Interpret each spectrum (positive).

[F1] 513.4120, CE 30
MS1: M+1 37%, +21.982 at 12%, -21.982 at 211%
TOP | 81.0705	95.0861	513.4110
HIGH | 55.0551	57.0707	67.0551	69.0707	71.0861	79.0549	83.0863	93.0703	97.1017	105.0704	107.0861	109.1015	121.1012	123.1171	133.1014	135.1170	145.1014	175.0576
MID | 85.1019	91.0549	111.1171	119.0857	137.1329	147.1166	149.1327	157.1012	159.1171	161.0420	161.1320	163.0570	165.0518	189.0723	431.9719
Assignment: Fragments with one fitting formula: 109.1015 C8H13+, 107.0861 C8H11+, 95.0861 C7H11+, 83.0863 C6H11+, 81.0705 C6H9+, 69.0707 C5H9+, 67.0551 C5H7+, 57.0707 C4H9+. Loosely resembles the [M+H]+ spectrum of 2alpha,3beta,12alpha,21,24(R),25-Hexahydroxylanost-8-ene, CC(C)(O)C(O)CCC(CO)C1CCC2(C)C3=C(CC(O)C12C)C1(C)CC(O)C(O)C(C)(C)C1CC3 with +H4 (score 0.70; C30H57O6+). Observed at 11.4 min.

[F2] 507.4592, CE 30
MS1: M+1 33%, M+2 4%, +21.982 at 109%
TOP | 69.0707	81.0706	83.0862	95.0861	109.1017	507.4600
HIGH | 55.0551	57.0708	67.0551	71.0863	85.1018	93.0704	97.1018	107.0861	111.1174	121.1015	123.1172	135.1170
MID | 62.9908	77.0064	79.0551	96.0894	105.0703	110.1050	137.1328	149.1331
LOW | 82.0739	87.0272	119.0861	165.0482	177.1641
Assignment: Tentative formulas, best first: C33H63OS+ (100% of fragment height). If C33H63OS+: assigned ions: 109.1017 C8H13+, 95.0861 C7H11+, 81.0706 C6H9+, 69.0707 C5H9+. Observed at 11.4 min.

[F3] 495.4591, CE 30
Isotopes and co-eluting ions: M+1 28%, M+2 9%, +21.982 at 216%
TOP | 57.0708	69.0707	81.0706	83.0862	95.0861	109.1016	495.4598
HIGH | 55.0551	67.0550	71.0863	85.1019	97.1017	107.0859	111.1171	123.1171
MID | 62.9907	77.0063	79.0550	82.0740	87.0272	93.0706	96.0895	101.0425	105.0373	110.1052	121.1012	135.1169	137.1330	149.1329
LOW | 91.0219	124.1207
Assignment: Peaks explained: 109.1016 C8H13+, 95.0861 C7H11+, 83.0862 C6H11+, 81.0706 C6H9+, 69.0707 C5H9+, 57.0708 C4H9+. Best ion formula, uncertain: C32H63OS+. Observed at 11.5 min.

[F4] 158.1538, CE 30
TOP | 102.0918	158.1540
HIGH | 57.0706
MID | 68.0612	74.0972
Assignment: Precursor loses C4H8 to 102.0918. Main product ions: 102.0918 C5H12NO+, 74.0972 C4H12N+, 57.0706 C4H9+. Ion C9H20NO+, likely [M+H]+ of C9H19NO; structure open. The spectrum may be mixed. Observed at 11.5 min.

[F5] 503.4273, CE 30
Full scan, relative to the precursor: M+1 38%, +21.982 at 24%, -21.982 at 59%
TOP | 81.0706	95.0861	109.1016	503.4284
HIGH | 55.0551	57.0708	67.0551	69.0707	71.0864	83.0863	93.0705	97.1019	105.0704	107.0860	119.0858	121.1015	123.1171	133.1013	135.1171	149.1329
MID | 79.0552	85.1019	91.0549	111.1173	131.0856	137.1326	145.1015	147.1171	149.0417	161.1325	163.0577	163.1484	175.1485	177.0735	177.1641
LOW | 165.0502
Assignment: Fragments with one fitting formula: 121.1015 C9H13+, 109.1016 C8H13+, 95.0861 C7H11+, 93.0705 C7H9+, 83.0863 C6H11+, 81.0706 C6H9+, 69.0707 C5H9+, 67.0551 C5H7+. Tentative formulas, best first: C33H59OS+ (100% of fragment height). Observed at 11.5 min.

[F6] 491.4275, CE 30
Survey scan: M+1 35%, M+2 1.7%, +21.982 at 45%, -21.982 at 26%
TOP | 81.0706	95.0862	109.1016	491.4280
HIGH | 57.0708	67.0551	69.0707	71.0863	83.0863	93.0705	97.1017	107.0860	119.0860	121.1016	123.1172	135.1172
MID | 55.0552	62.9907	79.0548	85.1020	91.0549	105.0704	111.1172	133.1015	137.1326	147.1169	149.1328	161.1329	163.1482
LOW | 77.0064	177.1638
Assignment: Tentative formulas, best first: C32H59OS+ (100% of fragment height). If C32H59OS+: fragments: 109.1016 C8H13+, 95.0862 C7H11+, 81.0706 C6H9+, 69.0707 C5H9+. Observed at 11.5 min.

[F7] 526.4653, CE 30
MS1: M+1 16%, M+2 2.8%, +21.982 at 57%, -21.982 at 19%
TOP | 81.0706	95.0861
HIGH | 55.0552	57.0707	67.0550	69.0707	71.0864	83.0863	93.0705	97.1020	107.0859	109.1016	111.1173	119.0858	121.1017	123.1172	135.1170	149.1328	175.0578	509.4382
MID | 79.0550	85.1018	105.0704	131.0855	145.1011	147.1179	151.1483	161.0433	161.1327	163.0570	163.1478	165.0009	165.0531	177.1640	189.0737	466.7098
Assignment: Tentative formulas, best first: C32H64NO2S+ (91% of fragment height). If C32H64NO2S+: main product ions: 95.0861 C7H11+, 81.0706 C6H9+. Observed at 11.5 min.

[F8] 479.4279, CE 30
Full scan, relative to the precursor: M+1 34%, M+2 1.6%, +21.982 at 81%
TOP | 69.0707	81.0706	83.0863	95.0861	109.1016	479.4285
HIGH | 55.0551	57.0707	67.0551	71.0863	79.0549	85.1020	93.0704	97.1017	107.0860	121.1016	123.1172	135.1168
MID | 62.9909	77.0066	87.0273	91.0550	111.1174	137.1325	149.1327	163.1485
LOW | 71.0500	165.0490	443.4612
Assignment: Fragments with one fitting formula: 109.1016 C8H13+, 97.1017 C7H13+, 95.0861 C7H11+, 83.0863 C6H11+, 81.0706 C6H9+, 69.0707 C5H9+, 67.0551 C5H7+, 57.0707 C4H9+. Tentative formulas, best first: C31H59OS+ (100% of fragment height). Observed at 11.5 min.

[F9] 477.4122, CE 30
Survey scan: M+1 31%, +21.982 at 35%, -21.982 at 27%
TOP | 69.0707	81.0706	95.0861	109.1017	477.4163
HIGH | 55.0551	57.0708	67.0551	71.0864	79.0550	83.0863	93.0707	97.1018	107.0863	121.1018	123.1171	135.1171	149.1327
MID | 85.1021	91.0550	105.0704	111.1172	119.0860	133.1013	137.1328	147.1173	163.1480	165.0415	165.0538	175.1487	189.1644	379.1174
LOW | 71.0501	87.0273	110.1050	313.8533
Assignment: Fragments with one fitting formula: 109.1017 C8H13+, 107.0863 C8H11+, 97.1018 C7H13+, 95.0861 C7H11+, 81.0706 C6H9+, 69.0707 C5H9+, 67.0551 C5H7+, 57.0708 C4H9+. Tentative formulas, best first: C31H57OS+ (100% of fragment height). Observed at 11.5 min.

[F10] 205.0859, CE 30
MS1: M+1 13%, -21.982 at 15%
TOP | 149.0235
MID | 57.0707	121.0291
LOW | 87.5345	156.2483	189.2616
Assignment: Precursor loses C4H8 to 149.0235. Fragments: 149.0235 C8H5O3+, 57.0707 C4H9+. [M+H-H2O]+ of C12H14O4; probably Monobutyl phthalate, CCCCOC(=O)c1ccccc1C(=O)O or a near isomer. Observed at 11.5 min.
Ranked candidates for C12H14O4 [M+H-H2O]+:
  41% Monobutyl phthalate, CCCCOC(=O)c1ccccc1C(=O)O
  59% something else

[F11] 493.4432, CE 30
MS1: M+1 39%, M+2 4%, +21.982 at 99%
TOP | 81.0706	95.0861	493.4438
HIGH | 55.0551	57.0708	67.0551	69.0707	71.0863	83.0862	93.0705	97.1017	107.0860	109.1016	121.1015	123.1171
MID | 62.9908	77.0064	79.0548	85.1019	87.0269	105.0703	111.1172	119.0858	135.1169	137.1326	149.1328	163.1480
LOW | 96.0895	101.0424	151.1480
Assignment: Tentative formulas, best first: C32H61OS+ (100% of fragment height). If C32H61OS+: fragments: 95.0861 C7H11+, 81.0706 C6H9+. Observed at 11.6 min.

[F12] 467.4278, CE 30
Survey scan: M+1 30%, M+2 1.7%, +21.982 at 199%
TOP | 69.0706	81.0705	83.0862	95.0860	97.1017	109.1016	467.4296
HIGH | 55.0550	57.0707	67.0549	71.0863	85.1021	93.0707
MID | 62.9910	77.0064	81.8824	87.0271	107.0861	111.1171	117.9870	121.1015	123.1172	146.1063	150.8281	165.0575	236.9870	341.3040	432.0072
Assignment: Fragments with one fitting formula: 109.1016 C8H13+, 97.1017 C7H13+, 95.0860 C7H11+, 83.0862 C6H11+, 81.0705 C6H9+, 69.0706 C5H9+, 67.0549 C5H7+, 57.0707 C4H9+. Tentative formulas, best first: C30H59OS+ (91% of fragment height). Observed at 11.7 min.

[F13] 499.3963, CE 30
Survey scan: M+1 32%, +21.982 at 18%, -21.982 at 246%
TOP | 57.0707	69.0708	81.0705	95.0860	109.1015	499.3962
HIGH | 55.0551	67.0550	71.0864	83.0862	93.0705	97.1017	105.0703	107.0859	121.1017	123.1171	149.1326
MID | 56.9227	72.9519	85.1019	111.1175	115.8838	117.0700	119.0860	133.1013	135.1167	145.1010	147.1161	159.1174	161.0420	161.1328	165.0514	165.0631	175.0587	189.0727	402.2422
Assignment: Fragments with one fitting formula: 109.1015 C8H13+, 97.1017 C7H13+, 95.0860 C7H11+, 81.0705 C6H9+, 71.0864 C5H11+, 69.0708 C5H9+, 67.0550 C5H7+, 57.0707 C4H9+. Observed at 11.7 min.

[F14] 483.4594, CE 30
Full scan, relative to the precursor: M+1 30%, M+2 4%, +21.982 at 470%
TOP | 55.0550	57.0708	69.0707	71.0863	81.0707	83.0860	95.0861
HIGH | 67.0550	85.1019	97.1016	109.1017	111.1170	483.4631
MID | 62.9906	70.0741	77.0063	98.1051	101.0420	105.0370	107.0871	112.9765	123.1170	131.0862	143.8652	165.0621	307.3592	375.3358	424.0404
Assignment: Fragments with one fitting formula: 97.1016 C7H13+, 95.0861 C7H11+, 83.0860 C6H11+, 81.0707 C6H9+, 71.0863 C5H11+, 69.0707 C5H9+, 57.0708 C4H9+, 55.0550 C4H7+. Tentative formulas, best first: C31H63OS+ (93% of fragment height). Observed at 11.7 min.

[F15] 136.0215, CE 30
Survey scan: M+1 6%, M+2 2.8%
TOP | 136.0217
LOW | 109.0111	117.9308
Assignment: Precursor loses HCN to 109.0111. Ion formula C7H6NS+; adduct and structure open. This scan alone may not settle the call. Observed at 11.8 min.

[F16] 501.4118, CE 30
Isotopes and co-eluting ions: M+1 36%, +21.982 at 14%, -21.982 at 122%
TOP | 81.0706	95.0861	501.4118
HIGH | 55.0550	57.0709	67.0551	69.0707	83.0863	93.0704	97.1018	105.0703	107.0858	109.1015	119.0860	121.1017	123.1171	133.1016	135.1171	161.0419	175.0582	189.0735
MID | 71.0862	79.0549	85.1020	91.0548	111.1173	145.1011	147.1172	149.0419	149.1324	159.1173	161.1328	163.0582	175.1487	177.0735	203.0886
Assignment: Fragments with one fitting formula: 121.1017 C9H13+, 109.1015 C8H13+, 95.0861 C7H11+, 93.0704 C7H9+, 83.0863 C6H11+, 81.0706 C6H9+, 69.0707 C5H9+, 67.0551 C5H7+. Observed at 11.9 min.

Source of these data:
Mass spectrometer: Thermo Q Exactive Orbitrap
Sample metadata: method: positive mode, reversed phase; run type: pooled QC; material: Cultured cells; chromatography: Reversed phase; Acquity UPLC HSS T3 (150 x 2.1mm,1.8um)
Study: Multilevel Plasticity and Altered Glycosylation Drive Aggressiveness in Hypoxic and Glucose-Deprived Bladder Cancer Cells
